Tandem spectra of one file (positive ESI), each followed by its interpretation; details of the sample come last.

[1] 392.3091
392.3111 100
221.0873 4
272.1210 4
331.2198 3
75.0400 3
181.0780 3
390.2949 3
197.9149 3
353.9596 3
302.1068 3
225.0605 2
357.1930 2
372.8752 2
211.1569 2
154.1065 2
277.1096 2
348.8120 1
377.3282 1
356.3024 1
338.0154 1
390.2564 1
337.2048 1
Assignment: Best ion formula, uncertain: C22H43NNaO3+. Another ion of the same compound would help confirm this. tR 6.7 min.

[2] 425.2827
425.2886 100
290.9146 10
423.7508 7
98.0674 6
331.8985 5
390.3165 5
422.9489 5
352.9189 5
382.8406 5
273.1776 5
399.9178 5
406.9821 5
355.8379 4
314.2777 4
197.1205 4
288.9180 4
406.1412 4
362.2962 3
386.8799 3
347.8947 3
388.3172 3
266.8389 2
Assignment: Best ion formula, uncertain: C22H42NaO6+. Another ion of the same compound would help confirm this. tR 6.8 min.

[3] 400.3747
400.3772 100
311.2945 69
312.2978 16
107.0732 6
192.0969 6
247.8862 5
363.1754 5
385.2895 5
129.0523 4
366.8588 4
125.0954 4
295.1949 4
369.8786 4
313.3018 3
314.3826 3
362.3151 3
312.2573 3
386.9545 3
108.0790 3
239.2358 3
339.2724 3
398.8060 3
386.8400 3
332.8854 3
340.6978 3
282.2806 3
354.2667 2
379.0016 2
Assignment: Tentative formulas, best first: C24H50NO3+ (34% of fragment height). tR 6.9 min.

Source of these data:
Sample origin: Homo sapiens
Instrument: maXis
Preparation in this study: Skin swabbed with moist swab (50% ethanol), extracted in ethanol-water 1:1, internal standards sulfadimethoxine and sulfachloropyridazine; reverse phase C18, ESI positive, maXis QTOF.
Method: C18 reverse phase, ESI positive, maXis
Material: facial skin swab
Extract: ethanol-water 1:1
Clinical group: healthy
Data set: Shiseido skin samples
Tags: skin, beauty products
